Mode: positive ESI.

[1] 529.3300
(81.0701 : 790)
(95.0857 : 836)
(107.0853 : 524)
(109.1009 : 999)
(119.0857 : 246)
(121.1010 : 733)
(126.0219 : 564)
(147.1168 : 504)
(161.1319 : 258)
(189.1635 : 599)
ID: Small ions: 161.1319 C12H17+, 147.1168 C11H15+, 119.0857 C9H11+, 109.1009 C8H13+, 107.0853 C8H11+, 95.0857 C7H11+, 81.0701 C6H9+. Candidate ion formulas, none certain: C27H49N2O6S+ 0.38. Retention time: 5.1 min.

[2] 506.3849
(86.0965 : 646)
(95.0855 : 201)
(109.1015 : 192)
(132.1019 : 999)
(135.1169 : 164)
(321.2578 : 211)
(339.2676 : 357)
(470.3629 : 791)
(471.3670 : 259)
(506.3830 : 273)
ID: Likely leucinodeoxycholic acid, CC(C)CC(NC(=O)CCC(C)C1CCC2C3CCC4CC(O)CCC4(C)C3CC(O)C12C)C(=O)O or a close isomer (C30H51NO5, [M+H]+). Likely class: Steroids and steroid derivatives. (p = 0.72). Retention time: 5.1 min.
Fragment ions: m/z 506.3830 C30H52NO5+ precursor; m/z 470.3629 C30H48NO3+ (loss of 2 H2O); m/z 135.1169 C10H15+; m/z 132.1019 C6H14NO2+; m/z 109.1015 C8H13+; m/z 95.0855 C7H11+; m/z 86.0965 C5H12N+
Possible structures for C30H51NO5 [M+H]+ (probability): leucinodeoxycholic acid, CC(C)CC(NC(=O)CCC(C)C1CCC2C3CCC4CC(O)CCC4(C)C3CC(O)C12C)C(=O)O (72%); Ile-DCA, CCC(C)C(NC(=O)CCC(C)C1CCC2C3CCC4CC(O)CCC4(C)C3CC(O)C12C)C(=O)O (3%); other (25%)

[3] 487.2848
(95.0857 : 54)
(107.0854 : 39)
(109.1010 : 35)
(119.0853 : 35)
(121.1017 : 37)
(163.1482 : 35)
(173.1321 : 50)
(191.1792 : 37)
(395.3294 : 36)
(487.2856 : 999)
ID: Candidate ion formulas, none certain: C32H39O4+ 0.55. Under C32H39O4+: fragments: 191.1792 C14H23+, 173.1321 C13H17+, 163.1482 C12H19+, 119.0853 C9H11+, 109.1010 C8H13+, 107.0854 C8H11+, 95.0857 C7H11+. Retention time: 5.1 min.

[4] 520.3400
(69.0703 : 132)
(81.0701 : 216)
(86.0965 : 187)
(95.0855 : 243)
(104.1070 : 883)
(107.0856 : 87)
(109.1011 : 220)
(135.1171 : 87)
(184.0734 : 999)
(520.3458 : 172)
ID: Ion C26H51NO7P+, likely [M+H]+ of C26H50NO7P; structure open. Likely class: Glycerophospholipids. (p = 0.78). Retention time: 5.1 min.
Fragment ions: m/z 520.3458 C26H51NO7P+ precursor; m/z 184.0734 C5H15NO4P+; m/z 135.1171 C10H15+; m/z 109.1011 C8H13+; m/z 107.0856 C8H11+; m/z 104.1070 C5H14NO+; m/z 95.0855 C7H11+; m/z 86.0965 C5H12N+; m/z 81.0701 C6H9+; m/z 69.0703 C5H9+

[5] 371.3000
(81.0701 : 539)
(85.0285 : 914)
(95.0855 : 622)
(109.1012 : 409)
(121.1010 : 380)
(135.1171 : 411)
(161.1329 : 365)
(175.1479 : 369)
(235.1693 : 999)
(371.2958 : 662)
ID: Small ions: 161.1329 C12H17+, 135.1171 C10H15+, 109.1012 C8H13+, 95.0855 C7H11+, 85.0285 C4H5O2+, 81.0701 C6H9+. Retention time: 5.1 min.

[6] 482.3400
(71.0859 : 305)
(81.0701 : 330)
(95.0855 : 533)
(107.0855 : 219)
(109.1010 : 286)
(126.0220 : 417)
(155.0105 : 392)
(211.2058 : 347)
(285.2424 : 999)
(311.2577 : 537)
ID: Small ions: 109.1010 C8H13+, 107.0855 C8H11+, 95.0855 C7H11+, 81.0701 C6H9+, 71.0859 C5H11+. Candidate ion formulas, none certain: C27H49NO4P+ 0.14. Retention time: 5.1 min.

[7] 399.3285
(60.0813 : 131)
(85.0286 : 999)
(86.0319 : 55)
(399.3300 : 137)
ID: Best ion formula, uncertain: C27H43O2+. This scan alone may not settle the call. (p = 0.60). Retention time: 5.1 min.
Fragment ions: m/z 399.3300 C27H43O2+ precursor; m/z 85.0286 C4H5O2+

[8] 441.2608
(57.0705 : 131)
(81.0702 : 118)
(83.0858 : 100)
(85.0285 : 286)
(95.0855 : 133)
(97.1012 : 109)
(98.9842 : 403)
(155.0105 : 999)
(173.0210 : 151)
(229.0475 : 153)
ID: Tentatively the lipid LPG O-14:1 (C20H41O8P, [M+H]+). (p = 0.61). Retention time: 5.1 min.
Fragment ions: m/z 229.0475 C6H14O7P+; m/z 173.0210 C3H10O6P+; m/z 155.0105 C3H8O5P+; m/z 98.9842 H4O4P+; m/z 97.1012 C7H13+; m/z 95.0855 C7H11+; m/z 85.0285 C4H5O2+; m/z 83.0858 C6H11+; m/z 81.0702 C6H9+; m/z 57.0705 C4H9+

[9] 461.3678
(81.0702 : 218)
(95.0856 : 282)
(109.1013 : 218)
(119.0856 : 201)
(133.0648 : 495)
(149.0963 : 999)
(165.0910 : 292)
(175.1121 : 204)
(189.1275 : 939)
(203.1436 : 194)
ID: Small ions: 119.0856 C9H11+, 109.1013 C8H13+, 95.0856 C7H11+, 81.0702 C6H9+. Retention time: 5.1 min.

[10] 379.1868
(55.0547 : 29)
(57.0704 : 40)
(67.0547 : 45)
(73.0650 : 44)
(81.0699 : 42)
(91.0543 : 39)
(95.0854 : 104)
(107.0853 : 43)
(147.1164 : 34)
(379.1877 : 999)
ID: Small ions: 147.1164 C11H15+, 107.0853 C8H11+, 95.0854 C7H11+, 91.0543 C7H7+, 81.0699 C6H9+, 67.0547 C5H7+, 57.0704 C4H9+, 55.0547 C4H7+. Commonly read as 91.0543 (benzyl or tropylium), though other structures fit. Candidate ion formulas, none certain: C19H27N2O6+ 0.22. Retention time: 5.1 min.

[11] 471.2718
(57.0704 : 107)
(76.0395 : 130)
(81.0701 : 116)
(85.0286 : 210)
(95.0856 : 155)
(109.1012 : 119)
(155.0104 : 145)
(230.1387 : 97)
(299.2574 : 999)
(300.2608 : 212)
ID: Probably LPG 15:0, C21H43O9P, as [M+H]+. (p = 0.85). Retention time: 5.2 min.
Fragment ions: m/z 299.2574 C18H35O3+ (loss of C3H9O6P); m/z 155.0104 C3H8O5P+; m/z 109.1012 C8H13+; m/z 95.0856 C7H11+; m/z 85.0286 C4H5O2+; m/z 81.0701 C6H9+; m/z 57.0704 C4H9+

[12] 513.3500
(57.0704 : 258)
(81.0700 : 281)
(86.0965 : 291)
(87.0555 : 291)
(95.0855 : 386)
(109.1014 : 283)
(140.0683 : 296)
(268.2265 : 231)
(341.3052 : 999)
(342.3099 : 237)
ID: Small ions: 109.1014 C8H13+, 95.0855 C7H11+, 87.0555 C3H7N2O+, 86.0965 C5H12N+, 81.0700 C6H9+, 57.0704 C4H9+. Commonly read as 86.0965 (leucine or isoleucine immonium), though other structures fit. Retention time: 5.2 min.

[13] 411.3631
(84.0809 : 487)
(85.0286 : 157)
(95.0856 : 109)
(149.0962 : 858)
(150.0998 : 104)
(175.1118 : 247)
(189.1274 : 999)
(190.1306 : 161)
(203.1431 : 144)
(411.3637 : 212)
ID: Small ions: 95.0856 C7H11+, 85.0286 C4H5O2+, 84.0809 C5H10N+. Commonly read as 84.0809 (lysine or pipecolate immonium), though other structures fit. Retention time: 5.2 min.

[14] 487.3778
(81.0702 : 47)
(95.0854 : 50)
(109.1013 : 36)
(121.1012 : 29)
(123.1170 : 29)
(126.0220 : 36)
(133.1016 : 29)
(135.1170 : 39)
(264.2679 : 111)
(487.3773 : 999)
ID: Small ions: 135.1170 C10H15+, 133.1016 C10H13+, 123.1170 C9H15+, 109.1013 C8H13+, 95.0854 C7H11+, 81.0702 C6H9+. Retention time: 5.2 min.

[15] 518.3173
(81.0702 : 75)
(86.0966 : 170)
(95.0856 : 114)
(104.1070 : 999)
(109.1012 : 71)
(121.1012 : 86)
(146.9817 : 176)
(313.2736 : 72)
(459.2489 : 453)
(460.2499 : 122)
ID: Tentatively the lipid LPC 16:0 (C24H50NO7P, [M+Na]+). (p = 0.69). Retention time: 5.2 min.
Fragment ions: m/z 459.2489 C21H41NaO7P+ (loss of C3H9N); m/z 313.2736 C19H37O3+; m/z 146.9817 C2H5NaO4P+; m/z 109.1012 C8H13+; m/z 104.1070 C5H14NO+; m/z 95.0856 C7H11+; m/z 86.0966 C5H12N+; m/z 81.0702 C6H9+

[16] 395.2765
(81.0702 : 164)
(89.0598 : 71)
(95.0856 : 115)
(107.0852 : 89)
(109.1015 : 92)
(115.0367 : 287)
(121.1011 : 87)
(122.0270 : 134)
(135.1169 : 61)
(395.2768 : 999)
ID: Ion C21H40NaO5+, likely [M+Na]+ of C21H40O5; structure open. This scan alone may not settle the call. (p = 0.72). Retention time: 5.2 min.
Fragment ions: m/z 395.2768 C21H40NaO5+ precursor; m/z 135.1169 C10H15+; m/z 115.0367 C3H8NaO3+; m/z 109.1015 C8H13+; m/z 107.0852 C8H11+; m/z 95.0856 C7H11+; m/z 81.0702 C6H9+

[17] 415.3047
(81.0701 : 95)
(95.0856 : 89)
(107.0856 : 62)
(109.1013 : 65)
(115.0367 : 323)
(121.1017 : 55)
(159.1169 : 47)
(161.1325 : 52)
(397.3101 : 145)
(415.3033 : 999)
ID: Small ions: 161.1325 C12H17+, 159.1169 C12H15+, 109.1013 C8H13+, 107.0856 C8H11+, 95.0856 C7H11+, 81.0701 C6H9+. Retention time: 5.2 min.

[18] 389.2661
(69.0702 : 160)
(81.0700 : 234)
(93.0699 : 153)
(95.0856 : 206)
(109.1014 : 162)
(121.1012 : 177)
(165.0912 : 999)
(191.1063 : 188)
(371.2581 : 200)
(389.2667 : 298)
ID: Ion C24H37O4+, likely [M+H]+ of C24H36O4; structure open. (p = 0.84). Retention time: 5.2 min.
Fragment ions: m/z 389.2667 C24H37O4+ precursor; m/z 371.2581 C24H35O3+ (loss of H2O); m/z 191.1063 C12H15O2+ (loss of C12H22O2); m/z 165.0912 C10H13O2+; m/z 109.1014 C8H13+; m/z 95.0856 C7H11+; m/z 93.0699 C7H9+; m/z 81.0700 C6H9+; m/z 69.0702 C5H9+
Possible structures for C24H36O4 [M+H]+ (probability): CC(=CCCC(C)CCCC1(C)CCc2c(C)c(O)c(C)c(C)c2O1)C(=O)O (in silico) (15%); other (85%)

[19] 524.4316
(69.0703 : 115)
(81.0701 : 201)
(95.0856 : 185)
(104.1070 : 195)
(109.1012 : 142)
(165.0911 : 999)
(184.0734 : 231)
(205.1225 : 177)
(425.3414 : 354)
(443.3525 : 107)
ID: Ion C31H58NO5+, likely [M+NH4]+ of C31H54O5; structure open. (p = 0.80). Retention time: 5.3 min.
Fragment ions: m/z 443.3525 C29H47O3+ (loss of C2H11NO2); m/z 425.3414 C29H45O2+ (loss of C2H13NO3); m/z 205.1225 C13H17O2+; m/z 184.0734 C9H12O4+•; m/z 165.0911 C10H13O2+; m/z 109.1012 C8H13+; m/z 95.0856 C7H11+; m/z 81.0701 C6H9+; m/z 69.0703 C5H9+

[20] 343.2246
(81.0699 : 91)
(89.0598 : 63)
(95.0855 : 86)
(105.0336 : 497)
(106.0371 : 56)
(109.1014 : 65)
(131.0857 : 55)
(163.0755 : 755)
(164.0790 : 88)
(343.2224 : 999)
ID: Small ions: 131.0857 C10H11+, 109.1014 C8H13+, 95.0855 C7H11+, 89.0598 C4H9O2+, 81.0699 C6H9+. Candidate ion formulas, none certain: C22H31O3+ 0.25; C20H32NaO3+ 0.11. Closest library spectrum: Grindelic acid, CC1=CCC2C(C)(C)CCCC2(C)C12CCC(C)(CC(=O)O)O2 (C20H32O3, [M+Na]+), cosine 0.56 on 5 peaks; too weak to name it. Retention time: 5.3 min.

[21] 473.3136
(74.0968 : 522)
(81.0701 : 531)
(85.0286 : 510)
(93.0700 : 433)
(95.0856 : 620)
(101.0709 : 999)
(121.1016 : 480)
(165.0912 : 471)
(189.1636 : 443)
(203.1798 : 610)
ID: Small ions: 101.0709 C4H9N2O+, 95.0856 C7H11+, 93.0700 C7H9+, 85.0286 C4H5O2+, 81.0701 C6H9+, 74.0968 C4H12N+. Retention time: 5.3 min.

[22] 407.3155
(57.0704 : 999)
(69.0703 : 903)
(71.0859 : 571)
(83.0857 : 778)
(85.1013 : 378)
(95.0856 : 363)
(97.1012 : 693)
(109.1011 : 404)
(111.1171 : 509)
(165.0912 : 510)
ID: Best ion formula, uncertain: C25H43O4+. (p = 0.69). Retention time: 5.3 min.
Fragment ions: m/z 165.0912 C10H13O2+; m/z 111.1171 C8H15+; m/z 109.1011 C8H13+; m/z 97.1012 C7H13+; m/z 95.0856 C7H11+; m/z 85.1013 C6H13+; m/z 83.0857 C6H11+; m/z 71.0859 C5H11+; m/z 69.0703 C5H9+; m/z 57.0704 C4H9+

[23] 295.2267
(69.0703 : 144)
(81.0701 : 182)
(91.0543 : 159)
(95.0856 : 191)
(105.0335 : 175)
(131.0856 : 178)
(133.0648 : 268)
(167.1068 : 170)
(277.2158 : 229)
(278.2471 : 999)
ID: Ion C18H31O3+, likely [M+H]+ of C18H30O3; structure open. (p = 0.74). Retention time: 5.3 min.
Fragment ions: m/z 277.2158 C18H29O2+ (loss of H2O); m/z 167.1068 C10H15O2+ (loss of C8H16O); m/z 133.0648 C9H9O+ (loss of C9H22O2); m/z 131.0856 C10H11+ (loss of C8H20O3); m/z 105.0335 C7H5O+ (loss of C11H26O2); m/z 95.0856 C7H11+; m/z 91.0543 C7H7+; m/z 81.0701 C6H9+; m/z 69.0703 C5H9+

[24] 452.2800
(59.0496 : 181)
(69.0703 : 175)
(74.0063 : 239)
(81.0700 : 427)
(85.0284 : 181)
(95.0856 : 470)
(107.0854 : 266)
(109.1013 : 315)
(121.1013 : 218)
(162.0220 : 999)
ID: Best ion formula, uncertain: C25H42NO4S+. (p = 0.74). Retention time: 5.4 min.
Fragment ions: m/z 162.0220 C5H8NO3S+; m/z 109.1013 C8H13+; m/z 107.0854 C8H11+; m/z 95.0856 C7H11+; m/z 85.0284 C4H5O2+; m/z 81.0700 C6H9+; m/z 74.0063 C2H4NS+; m/z 69.0703 C5H9+; m/z 59.0496 C3H7O+
Possible structures for C25H41NO4S [M+H]+ (probability): CC(=O)NC(CS(=O)CC=C(C)CCC=C(C)CCC=C(C)CCC=C(C)C)C(=O)O (52%); other (48%)

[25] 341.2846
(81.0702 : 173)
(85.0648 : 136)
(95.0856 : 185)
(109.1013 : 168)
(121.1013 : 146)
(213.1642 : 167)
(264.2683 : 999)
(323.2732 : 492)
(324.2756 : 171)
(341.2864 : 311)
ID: Composition C24H37O+; not identified further. Likely class: Steroids and steroid derivatives. (p = 1.00). Retention time: 5.4 min.
Fragment ions: m/z 341.2864 C24H37O+ precursor; m/z 323.2732 C24H35+ (loss of H2O); m/z 213.1642 C16H21+ (loss of C8H16O); m/z 109.1013 C8H13+; m/z 95.0856 C7H11+; m/z 85.0648 C5H9O+; m/z 81.0702 C6H9+

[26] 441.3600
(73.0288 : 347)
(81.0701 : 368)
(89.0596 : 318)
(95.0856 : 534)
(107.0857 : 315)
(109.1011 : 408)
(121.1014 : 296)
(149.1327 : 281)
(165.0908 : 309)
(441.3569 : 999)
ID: Small ions: 149.1327 C11H17+, 109.1011 C8H13+, 107.0857 C8H11+, 95.0856 C7H11+, 89.0596 C4H9O2+, 81.0701 C6H9+, 73.0288 C3H5O2+. Commonly read as 89.0596 (polyethylene glycol unit), though other structures fit. Retention time: 5.4 min.

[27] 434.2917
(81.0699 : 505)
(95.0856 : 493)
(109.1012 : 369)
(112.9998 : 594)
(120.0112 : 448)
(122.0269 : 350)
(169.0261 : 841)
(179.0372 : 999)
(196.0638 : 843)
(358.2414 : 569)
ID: Tentatively CCCCCCCCCCCCCCCC(=O)NC(CSCC(O)CO)C(=O)O or a related isomer (C22H43NO5S, [M+H]+). Likely class: Carboxylic acids and derivatives. (p = 0.54). Retention time: 5.4 min.
Fragment ions: m/z 358.2414 C19H36NO3S+ (loss of C3H8O2); m/z 196.0638 C6H14NO4S+; m/z 179.0372 C6H11O4S+; m/z 122.0269 C3H8NO2S+; m/z 120.0112 C3H6NO2S+; m/z 109.1012 C8H13+; m/z 95.0856 C7H11+; m/z 81.0699 C6H9+
Possible structures for C22H43NO5S [M+H]+ (probability): CCCCCCCCCCCCCCCC(=O)NC(CSCC(O)CO)C(=O)O (54%); CCCCCCCCCCCCCCCC(=O)NC(CSC(CO)CO)C(=O)O (7%); other (39%)

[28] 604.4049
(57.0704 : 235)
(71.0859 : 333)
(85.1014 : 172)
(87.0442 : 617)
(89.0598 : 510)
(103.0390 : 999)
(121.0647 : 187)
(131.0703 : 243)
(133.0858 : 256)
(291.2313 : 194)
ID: Tentatively CCCCCCCCCc1ccc(OCCOCCOCCOCCOCCOCCOCCOCC(=O)O)cc1 or a related isomer (C31H54O10, [M+NH4]+). Likely class: Phenol ethers. (p = 0.52). Retention time: 5.4 min.
Fragment ions: m/z 291.2313 C19H31O2+; m/z 133.0858 C6H13O3+; m/z 131.0703 C6H11O3+; m/z 121.0647 C8H9O+; m/z 103.0390 C4H7O3+; m/z 89.0598 C4H9O2+; m/z 87.0442 C4H7O2+; m/z 85.1014 C6H13+; m/z 71.0859 C5H11+; m/z 57.0704 C4H9+
Possible structures for C31H54O10 [M+NH4]+ (probability): CCCCCCCCCc1ccc(OCCOCCOCCOCCOCCOCCOCCOCC(=O)O)cc1 (39%); CCC(C)CCC(CC)c1ccc(OCCOCCOCCOCCOCCOCCOCCOCC(=O)O)cc1 (5%); CCCCCCC(C)(C)c1ccc(OCCOCCOCCOCCOCCOCCOCCOCC(=O)O)cc1 (in silico) (3%); other (53%)

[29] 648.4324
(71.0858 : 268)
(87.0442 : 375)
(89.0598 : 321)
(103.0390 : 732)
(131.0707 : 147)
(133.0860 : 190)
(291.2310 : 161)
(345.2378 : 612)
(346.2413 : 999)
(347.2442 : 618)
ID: Ion C33H62NO11+, likely [M+NH4]+ of C33H58O11; structure open. (p = 0.99). Retention time: 5.4 min.
Fragment ions: m/z 347.2442 C18H35O6+; m/z 291.2310 C19H31O2+; m/z 133.0860 C6H13O3+; m/z 131.0707 C6H11O3+; m/z 103.0390 C4H7O3+; m/z 89.0598 C4H9O2+; m/z 87.0442 C4H7O2+; m/z 71.0858 C5H11+
Possible structures for C33H58O11 [M+NH4]+ (probability): CCCCCCCCCc1ccc(OCCOCCOCCOCCOCCOCCOCCOCCOCC(=O)O)cc1 (in silico) (19%); CCC(C)CCC(CC)c1ccc(OCCOCCOCCOCCOCCOCCOCCOCCOCC(=O)O)cc1 (6%); other (75%)

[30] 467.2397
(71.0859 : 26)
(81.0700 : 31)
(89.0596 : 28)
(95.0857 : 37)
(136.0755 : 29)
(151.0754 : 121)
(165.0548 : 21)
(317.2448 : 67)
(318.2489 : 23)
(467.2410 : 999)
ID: Small ions: 95.0857 C7H11+, 89.0596 C4H9O2+, 81.0700 C6H9+, 71.0859 C5H11+. Commonly read as 89.0596 (polyethylene glycol unit), though other structures fit. Candidate ion formulas, none certain: C23H35N2O8+ 0.13. Retention time: 5.4 min.

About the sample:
Organism or sample type: Mus musculus
Acquired on: Q Exactive
Preparation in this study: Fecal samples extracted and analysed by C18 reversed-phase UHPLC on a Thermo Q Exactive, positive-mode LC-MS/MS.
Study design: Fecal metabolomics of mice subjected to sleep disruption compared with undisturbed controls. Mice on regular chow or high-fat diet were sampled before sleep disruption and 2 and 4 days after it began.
Method: C18 RP UHPLC, Q Exactive, positive mode
Strain: C57BL/6N
Latitude and longitude as deposited: 42.06 N, 87.67 W
Material: feces
Medium: high-fat diet
Time: day 4 of sleep disruption
Treatment: control (no sleep disruption)
Study: ONR MouseStudy
